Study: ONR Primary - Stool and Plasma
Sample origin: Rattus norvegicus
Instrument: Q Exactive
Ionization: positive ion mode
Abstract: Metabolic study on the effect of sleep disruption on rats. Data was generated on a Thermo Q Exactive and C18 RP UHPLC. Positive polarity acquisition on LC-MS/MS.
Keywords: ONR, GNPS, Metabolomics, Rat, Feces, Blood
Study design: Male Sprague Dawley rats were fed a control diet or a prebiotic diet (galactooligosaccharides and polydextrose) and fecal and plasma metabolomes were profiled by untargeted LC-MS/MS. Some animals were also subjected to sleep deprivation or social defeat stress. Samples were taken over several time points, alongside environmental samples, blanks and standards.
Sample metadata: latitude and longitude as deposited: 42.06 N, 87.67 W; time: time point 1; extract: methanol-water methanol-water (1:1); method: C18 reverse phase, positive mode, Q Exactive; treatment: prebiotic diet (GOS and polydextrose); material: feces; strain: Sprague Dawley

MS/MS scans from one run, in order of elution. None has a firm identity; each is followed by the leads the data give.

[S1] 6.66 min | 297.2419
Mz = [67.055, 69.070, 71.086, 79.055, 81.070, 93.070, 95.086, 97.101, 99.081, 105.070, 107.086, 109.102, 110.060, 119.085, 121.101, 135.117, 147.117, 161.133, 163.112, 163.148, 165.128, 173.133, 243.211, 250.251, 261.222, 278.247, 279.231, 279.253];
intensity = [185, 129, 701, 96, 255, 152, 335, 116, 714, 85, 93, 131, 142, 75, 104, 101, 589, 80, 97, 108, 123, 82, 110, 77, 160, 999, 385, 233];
annotation = ["C5H7+", "C5H9+", "C5H11+", "C6H7+", "C6H9+", "C7H9+", "C7H11+", "C7H13+", "C6H11O+", "C8H9+", "C8H11+", "C8H13+", "", "C9H11+", "C9H13+", "C10H15+", "C11H15+", "C12H17+", "C11H15O+", "C12H19+", "C11H17O+", "", "C18H27+", "", "C18H29O+", "", "", ""]
Call: The ion is C18H33O3+.

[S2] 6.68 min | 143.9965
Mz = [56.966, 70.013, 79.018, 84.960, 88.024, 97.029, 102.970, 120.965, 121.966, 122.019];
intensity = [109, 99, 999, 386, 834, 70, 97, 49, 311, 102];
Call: Low-mass fragments fit 97.029 C5H5O2+, 79.018 C5H3O+. No formula scored well. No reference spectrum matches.

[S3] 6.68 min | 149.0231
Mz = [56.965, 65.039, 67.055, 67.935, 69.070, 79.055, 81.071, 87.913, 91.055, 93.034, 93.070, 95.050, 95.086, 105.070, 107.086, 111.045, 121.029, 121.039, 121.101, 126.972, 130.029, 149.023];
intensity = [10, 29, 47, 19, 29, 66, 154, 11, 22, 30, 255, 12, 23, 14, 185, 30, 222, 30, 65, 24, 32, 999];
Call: The ion is C8H5O3+.

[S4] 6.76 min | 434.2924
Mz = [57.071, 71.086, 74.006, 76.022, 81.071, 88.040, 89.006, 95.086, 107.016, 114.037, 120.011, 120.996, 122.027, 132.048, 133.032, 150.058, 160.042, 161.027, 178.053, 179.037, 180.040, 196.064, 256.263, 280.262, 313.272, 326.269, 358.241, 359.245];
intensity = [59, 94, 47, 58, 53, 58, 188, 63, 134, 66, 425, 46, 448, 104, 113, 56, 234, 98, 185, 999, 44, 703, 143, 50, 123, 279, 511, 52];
annotation = ["C4H9+", "C5H11+", "C2H4NS+", "C2H6NS+", "C6H9+", "C3H6NO2+", "C3H5OS+", "C7H11+", "C3H7O2S+", "C5H8NS+", "C3H6NO2S+", "C3H5O3S+", "C3H8NO2S+", "C5H10NOS+", "C5H9O2S+", "C5H12NO2S+", "C6H10NO2S+", "C6H9O3S+", "C6H12NO3S+", "C6H11O4S+", "", "C6H14NO4S+", "C16H34NO+", "", "", "C19H36NO3+", "C19H36NO3S+", ""]
Call: Tentatively CCCCCCCCCCCCCCCC(=O)NC(CSCC(O)CO)C(=O)O or a related isomer (C22H43NO5S, [M+H]+). Likely class: Carboxylic acids and derivatives.
Chance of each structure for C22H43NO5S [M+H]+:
CCCCCCCCCCCCCCCC(=O)NC(CSCC(O)CO)C(=O)O: 51%
CCCCCCCCCCCCCCCC(=O)NC(CSC(CO)CO)C(=O)O: 9%
not listed: 40%

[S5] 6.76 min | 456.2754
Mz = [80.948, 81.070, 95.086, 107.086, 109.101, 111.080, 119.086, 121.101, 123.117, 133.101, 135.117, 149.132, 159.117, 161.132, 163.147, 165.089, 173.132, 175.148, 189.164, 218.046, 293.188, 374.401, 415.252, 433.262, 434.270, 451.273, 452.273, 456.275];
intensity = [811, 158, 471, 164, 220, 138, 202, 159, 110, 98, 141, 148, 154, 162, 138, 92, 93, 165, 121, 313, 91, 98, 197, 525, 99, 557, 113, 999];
annotation = ["", "C6H9+", "C7H11+", "C8H11+", "C8H13+", "C7H11O+", "C9H11+", "C9H13+", "C9H15+", "C10H13+", "C10H15+", "C11H17+", "C12H15+", "C12H17+", "C12H19+", "C8H14NaO2+", "C13H17+", "C13H19+", "C14H21+", "", "", "", "C22H39O5S+", "", "", "", "", "precursor"]
Call: C22H43NNaO5S+; most likely C22H43NO5S as [M+Na]+. No structure assigned. Likely class: Carboxylic acids and derivatives. Another ion of the same compound would help confirm this.

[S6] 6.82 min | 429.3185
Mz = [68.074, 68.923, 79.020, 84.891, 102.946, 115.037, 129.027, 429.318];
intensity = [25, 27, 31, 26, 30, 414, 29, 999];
annotation = ["", "", "", "", "", "C3H8NaO3+", "", "precursor"]
Call: Tentative composition C22H46NaO6+. This scan alone may not settle the call.

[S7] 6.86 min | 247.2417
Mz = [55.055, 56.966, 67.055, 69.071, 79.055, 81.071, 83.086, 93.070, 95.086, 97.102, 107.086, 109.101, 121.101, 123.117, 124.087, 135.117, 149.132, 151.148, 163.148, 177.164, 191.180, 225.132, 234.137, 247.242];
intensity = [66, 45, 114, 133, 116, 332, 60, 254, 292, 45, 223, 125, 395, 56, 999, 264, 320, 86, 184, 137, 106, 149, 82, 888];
annotation = ["C4H7+", "", "C5H7+", "C5H9+", "C6H7+", "C6H9+", "C6H11+", "C7H9+", "C7H11+", "C7H13+", "C8H11+", "C8H13+", "C9H13+", "C9H15+", "", "C10H15+", "C11H17+", "C11H19+", "C12H19+", "C13H21+", "C14H23+", "", "", "precursor"]
Call: The ion is C18H31+.
Chance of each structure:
octadeca-7,9,12-trien-6-ol, CCCCCC=CCC=CC=CC(O)CCCCC as [M+H-H2O]+: 16%
octadeca-9,12,15-trien-8-ol, CCC=CCC=CCC=CC(O)CCCCCCC as [M+H-H2O]+: 8%
octadeca-3,6,9,12-tetraene, CCC=CCC=CCC=CCC=CCCCCC as [M+H]+: 6%
not listed: 70%

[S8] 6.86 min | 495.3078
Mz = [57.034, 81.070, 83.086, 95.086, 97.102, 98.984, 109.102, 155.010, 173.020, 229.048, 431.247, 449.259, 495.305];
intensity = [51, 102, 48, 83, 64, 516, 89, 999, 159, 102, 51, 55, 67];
annotation = ["C3H5O+", "C6H9+", "C6H11+", "C7H11+", "C7H13+", "H4O4P+", "C8H13+", "C3H8O5P+", "C3H10O6P+", "C6H14O7P+", "", "", "precursor"]
Call: C24H48O8P+; most likely C24H47O8P as [M+H]+. No structure assigned. Likely class: Glycerophospholipids.
